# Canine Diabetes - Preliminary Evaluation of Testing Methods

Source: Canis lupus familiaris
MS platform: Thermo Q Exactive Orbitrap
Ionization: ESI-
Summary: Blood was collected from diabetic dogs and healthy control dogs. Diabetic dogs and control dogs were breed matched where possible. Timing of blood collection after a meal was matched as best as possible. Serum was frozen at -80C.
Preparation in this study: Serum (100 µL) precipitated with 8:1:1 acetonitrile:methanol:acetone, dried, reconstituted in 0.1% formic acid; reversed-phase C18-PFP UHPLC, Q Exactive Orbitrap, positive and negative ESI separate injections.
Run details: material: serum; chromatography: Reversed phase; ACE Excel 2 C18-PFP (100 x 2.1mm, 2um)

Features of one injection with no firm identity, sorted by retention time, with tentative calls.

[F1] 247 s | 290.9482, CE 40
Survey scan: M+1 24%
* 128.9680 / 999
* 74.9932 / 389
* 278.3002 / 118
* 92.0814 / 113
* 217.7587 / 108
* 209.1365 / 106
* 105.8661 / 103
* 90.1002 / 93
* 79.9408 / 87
Reads as inorganic or metal-containing ion. This scan alone may not settle the call. (p = 0.78)

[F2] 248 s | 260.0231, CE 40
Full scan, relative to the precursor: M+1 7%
* 180.0673 / 999 [C9H10NO3- loss of SO3]
* 119.0504 / 892 [C8H7O-]
* 260.0233 / 741 [precursor]
* 79.9569 / 511
* 93.0342 / 421 [C6H5O-]
* 199.0077 / 331 [C8H7O4S- loss of CH3NO2]
* 74.0245 / 321 [C2H4NO2- glycinate]
* 221.8433 / 134
* 163.0400 / 129 [C9H7O3- loss of H3NO3S]
* 72.0084 / 116 [C2H2NO2-]
* 223.8390 / 99
* 135.0461 / 90 [C8H7O2-]
* 215.0029 / 80 [C8H7O5S- loss of CH3NO]
* 186.0009 / 68
* 52.9840 / 56
[M-H]- of C9H11NO6S, probably tyrosine O-sulfate, NC(Cc1ccc(OS(=O)(=O)O)cc1)C(=O)O. Class: Carboxylic acids and derivatives. (p = 0.78).
Candidates for C9H11NO6S [M-H]-, with the chance of each: tyrosine O-sulfate, NC(Cc1ccc(OS(=O)(=O)O)cc1)C(=O)O (78%) | something else (22%)

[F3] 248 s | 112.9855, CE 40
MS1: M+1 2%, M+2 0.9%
* 68.9952 / 999 [CF3- loss of CO2]
* 112.9858 / 37 [precursor]
[M-H]- of C2HF3O2, probably Trifluoroacetic acid, O=C(O)C(F)(F)F. Class: Carboxylic acids and derivatives. This scan alone may not settle the call. (p = 0.77).
Candidates for C2HF3O2 [M-H]-, with the chance of each: Trifluoroacetic acid, O=C(O)C(F)(F)F (77%) | something else (23%)

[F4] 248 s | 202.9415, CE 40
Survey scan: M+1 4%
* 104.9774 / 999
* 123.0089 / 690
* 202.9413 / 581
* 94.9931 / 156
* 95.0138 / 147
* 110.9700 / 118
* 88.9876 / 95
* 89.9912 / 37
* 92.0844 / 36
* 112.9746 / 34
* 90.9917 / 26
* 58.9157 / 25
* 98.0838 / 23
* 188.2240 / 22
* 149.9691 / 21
Reads as inorganic or metal-containing ion. This scan alone may not settle the call. (p = 0.78)

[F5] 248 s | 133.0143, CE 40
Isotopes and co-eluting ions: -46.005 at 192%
* 61.0096 / 999
* 71.0134 / 966 [C3H3O2- loss of CH2O3]
* 87.0085 / 299 [C3H3O3- loss of CH2O2]
* 89.0242 / 171 [C3H5O3- loss of CO2]
* 96.9691 / 128
* 116.0775 / 75
* 58.9792 / 66
Ion formula C4H5O5-; adduct and structure open. (p = 1.00)

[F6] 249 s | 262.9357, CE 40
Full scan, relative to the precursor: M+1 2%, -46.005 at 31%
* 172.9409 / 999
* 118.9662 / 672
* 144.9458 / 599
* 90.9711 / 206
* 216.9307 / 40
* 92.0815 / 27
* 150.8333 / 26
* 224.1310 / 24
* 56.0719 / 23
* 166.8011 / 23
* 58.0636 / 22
Reads as inorganic or metal-containing ion. (p = 0.80)

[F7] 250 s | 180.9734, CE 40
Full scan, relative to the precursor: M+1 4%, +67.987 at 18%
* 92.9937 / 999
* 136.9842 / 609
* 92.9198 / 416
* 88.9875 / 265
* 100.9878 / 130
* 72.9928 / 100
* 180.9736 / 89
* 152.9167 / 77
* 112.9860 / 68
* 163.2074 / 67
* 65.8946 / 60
Reads as inorganic or metal-containing ion. (p = 0.80)

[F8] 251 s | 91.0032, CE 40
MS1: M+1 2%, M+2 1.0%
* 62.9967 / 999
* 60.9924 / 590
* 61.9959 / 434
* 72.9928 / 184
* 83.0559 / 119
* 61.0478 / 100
Precursor loses H2O to 72.9928, CH2O to 60.9924.

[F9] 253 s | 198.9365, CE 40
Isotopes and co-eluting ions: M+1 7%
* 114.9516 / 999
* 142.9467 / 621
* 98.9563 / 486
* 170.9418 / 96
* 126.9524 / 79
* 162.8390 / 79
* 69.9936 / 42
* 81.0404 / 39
Reads as inorganic or metal-containing ion. (p = 0.80)

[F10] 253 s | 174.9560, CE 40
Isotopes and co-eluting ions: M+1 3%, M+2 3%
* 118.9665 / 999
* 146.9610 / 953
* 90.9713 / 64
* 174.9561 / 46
Likely calcium adduct ion: CaC3H3O6-. (p = 0.89)

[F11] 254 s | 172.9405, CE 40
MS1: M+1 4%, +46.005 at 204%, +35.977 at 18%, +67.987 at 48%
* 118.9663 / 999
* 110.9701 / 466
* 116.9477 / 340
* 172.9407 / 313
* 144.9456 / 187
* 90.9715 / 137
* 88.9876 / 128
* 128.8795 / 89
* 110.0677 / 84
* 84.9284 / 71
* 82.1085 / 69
Reads as inorganic or metal-containing ion. (p = 0.80)

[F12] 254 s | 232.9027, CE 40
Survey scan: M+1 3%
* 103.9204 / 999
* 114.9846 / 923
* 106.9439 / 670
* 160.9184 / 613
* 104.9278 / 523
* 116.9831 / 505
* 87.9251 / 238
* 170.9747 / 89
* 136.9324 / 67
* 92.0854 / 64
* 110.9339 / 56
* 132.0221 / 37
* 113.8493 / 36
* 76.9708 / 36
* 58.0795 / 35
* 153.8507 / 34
Reads as inorganic or metal-containing ion. (p = 0.80)

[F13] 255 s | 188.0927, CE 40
* 109.0294 / 999 [C6H5O2- loss of C2H9NO2]
* 79.9569 / 399
* 80.9648 / 257
* 108.0219 / 230 [C6H4O2-•]
* 144.9230 / 39
* 58.0291 / 24
Ion C8H14NO4-, likely [M-H]- of C8H15NO4; structure open. (p = 0.75) The spectrum may be mixed.

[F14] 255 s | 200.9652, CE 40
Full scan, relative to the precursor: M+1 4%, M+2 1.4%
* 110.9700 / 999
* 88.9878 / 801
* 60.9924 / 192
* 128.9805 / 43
Reads as inorganic or metal-containing ion. (p = 0.80)

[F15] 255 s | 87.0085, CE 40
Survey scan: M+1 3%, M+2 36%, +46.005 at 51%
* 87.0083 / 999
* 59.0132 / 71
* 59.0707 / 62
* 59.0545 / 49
Best ion formula, uncertain: C3H3O3-. This ion alone may not settle the call.
